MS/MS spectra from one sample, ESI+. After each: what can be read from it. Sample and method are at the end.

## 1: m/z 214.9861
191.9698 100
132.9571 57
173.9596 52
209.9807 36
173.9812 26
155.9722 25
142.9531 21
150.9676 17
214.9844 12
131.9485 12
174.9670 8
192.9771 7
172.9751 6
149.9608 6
Reads as inorganic or metal-containing ion. Confidence 0.80. tR 14.1 min.

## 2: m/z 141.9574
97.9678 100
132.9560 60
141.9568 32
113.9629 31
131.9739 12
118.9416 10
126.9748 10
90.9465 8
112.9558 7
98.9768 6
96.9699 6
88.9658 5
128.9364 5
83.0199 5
Reads as inorganic or metal-containing ion. Confidence 0.80. tR 14.4 min.

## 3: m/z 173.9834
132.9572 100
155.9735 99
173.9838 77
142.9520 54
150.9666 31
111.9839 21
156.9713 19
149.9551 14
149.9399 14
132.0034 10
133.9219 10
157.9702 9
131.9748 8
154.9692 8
Reads as inorganic or metal-containing ion. Confidence 0.80. tR 14.4 min.

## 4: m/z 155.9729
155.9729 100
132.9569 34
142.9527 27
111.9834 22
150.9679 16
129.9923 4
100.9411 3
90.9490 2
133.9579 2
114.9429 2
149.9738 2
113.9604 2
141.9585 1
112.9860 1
Reads as inorganic or metal-containing ion. Confidence 0.80. tR 14.4 min.

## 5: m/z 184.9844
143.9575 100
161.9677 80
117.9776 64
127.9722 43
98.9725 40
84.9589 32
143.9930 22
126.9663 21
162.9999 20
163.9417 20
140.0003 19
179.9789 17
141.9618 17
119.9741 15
Reads as inorganic or metal-containing ion. Confidence 0.65. tR 13.4 min.

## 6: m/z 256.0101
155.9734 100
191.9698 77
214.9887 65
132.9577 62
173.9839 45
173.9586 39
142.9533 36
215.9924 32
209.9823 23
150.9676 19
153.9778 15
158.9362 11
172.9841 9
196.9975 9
Reads as inorganic or metal-containing ion. Confidence 0.80. tR 14.0 min.

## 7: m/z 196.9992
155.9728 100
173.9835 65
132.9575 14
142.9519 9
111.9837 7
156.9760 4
Reads as inorganic or metal-containing ion. Confidence 0.80. tR 14.3 min.

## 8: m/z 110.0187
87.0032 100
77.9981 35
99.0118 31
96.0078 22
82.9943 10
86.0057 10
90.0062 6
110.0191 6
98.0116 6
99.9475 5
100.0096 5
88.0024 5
Probably not a sample metabolite as such: magnesium adduct ion, MgC2H7O2Na+. Confidence 0.81. tR 13.5 min.

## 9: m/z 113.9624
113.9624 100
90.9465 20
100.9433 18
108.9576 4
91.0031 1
Reads as inorganic or metal-containing ion. Confidence 0.80. tR 13.6 min.

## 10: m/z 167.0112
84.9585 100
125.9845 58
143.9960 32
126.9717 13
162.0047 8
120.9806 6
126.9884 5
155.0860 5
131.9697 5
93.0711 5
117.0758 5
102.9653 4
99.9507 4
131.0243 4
Reads as inorganic or metal-containing ion. Confidence 0.80. tR 13.6 min.

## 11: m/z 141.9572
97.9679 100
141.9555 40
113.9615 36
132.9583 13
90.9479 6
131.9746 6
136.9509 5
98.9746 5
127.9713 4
Reads as inorganic or metal-containing ion. Confidence 0.80. tR 13.5 min.

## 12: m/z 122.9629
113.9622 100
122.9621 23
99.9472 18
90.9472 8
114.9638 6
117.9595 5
Reads as inorganic or metal-containing ion. Confidence 0.80. tR 14.0 min.

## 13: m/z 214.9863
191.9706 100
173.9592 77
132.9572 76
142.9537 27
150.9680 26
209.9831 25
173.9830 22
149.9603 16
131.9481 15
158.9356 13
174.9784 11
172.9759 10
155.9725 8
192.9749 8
Reads as inorganic or metal-containing ion. Confidence 0.80. tR 13.6 min.

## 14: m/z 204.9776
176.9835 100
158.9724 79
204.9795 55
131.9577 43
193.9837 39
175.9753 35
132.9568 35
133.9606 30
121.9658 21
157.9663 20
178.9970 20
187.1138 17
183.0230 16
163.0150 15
Reads as inorganic or metal-containing ion. Confidence 0.65. tR 14.2 min.

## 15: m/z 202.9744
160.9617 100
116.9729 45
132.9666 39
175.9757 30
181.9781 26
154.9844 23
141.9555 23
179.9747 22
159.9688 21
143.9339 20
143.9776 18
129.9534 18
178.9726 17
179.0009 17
Reads as inorganic or metal-containing ion. Confidence 0.65. tR 13.8 min.

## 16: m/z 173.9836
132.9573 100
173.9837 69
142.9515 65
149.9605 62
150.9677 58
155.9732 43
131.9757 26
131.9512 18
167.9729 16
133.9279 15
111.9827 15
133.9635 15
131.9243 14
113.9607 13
Reads as inorganic or metal-containing ion. Confidence 0.80. tR 13.8 min.

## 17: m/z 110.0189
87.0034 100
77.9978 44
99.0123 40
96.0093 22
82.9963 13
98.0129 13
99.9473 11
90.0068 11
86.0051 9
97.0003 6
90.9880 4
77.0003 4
Probably not a sample metabolite as such: magnesium adduct ion, MgC2H7O2Na+. Confidence 0.81. tR 14.1 min.

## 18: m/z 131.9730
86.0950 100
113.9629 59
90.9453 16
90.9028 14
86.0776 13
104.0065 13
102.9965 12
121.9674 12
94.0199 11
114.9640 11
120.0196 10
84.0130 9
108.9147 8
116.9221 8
Probably not a sample metabolite as such: iron adduct ion, FeC2H6NO2+. Confidence 0.95. tR 14.0 min.

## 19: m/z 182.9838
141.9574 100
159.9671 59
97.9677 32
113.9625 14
Reads as inorganic or metal-containing ion. Confidence 0.80. tR 14.1 min.

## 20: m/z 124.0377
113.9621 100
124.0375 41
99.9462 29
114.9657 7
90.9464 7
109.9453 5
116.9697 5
Reads as inorganic or metal-containing ion. Confidence 0.80. tR 14.0 min.

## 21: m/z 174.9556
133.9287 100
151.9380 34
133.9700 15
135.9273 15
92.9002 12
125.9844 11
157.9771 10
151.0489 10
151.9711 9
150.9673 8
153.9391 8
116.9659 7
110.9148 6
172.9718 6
Reads as inorganic or metal-containing ion. Confidence 0.80. tR 13.3 min.

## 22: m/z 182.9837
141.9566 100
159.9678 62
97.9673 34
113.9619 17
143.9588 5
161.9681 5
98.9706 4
Reads as inorganic or metal-containing ion. Confidence 0.80. tR 13.5 min.

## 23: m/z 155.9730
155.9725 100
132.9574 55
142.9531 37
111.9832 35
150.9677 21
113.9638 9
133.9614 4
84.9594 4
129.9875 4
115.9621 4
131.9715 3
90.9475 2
Reads as inorganic or metal-containing ion. Confidence 0.80. tR 13.6 min.

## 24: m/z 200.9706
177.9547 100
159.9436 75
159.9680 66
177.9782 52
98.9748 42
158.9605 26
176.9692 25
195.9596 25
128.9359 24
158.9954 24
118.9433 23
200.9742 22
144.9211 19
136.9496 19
Ion formula probably C9H3ClNaO2+. Some main peaks are unassigned, so the spectrum may be mixed. tR 13.4 min.

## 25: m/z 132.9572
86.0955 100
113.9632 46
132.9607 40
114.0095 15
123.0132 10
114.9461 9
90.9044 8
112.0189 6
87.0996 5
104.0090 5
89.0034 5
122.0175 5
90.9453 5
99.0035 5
Probably not a sample metabolite as such: iron adduct ion, FeC2H5O3+. Confidence 0.97. tR 13.9 min.

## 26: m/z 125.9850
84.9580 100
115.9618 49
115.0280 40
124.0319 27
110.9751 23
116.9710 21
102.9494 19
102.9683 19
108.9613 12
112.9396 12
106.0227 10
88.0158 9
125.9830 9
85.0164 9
Reads as inorganic or metal-containing ion. Confidence 0.80. tR 13.7 min.

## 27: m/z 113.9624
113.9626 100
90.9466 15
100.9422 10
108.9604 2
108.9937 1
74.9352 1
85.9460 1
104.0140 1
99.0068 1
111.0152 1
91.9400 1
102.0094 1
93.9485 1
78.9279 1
Reads as inorganic or metal-containing ion. Confidence 0.80. tR 14.1 min.

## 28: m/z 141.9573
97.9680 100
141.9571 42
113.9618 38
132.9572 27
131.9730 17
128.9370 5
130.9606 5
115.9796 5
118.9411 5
Reads as inorganic or metal-containing ion. Confidence 0.80. tR 13.9 min.

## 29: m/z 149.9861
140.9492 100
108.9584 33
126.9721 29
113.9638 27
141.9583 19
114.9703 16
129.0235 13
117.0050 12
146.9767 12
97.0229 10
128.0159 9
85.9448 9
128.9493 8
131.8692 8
Reads as inorganic or metal-containing ion. Confidence 0.80. tR 13.7 min.

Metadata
Organism or sample type: Mus musculus
Acquired on: maXis
Health: autism spectrum disorder model
Project: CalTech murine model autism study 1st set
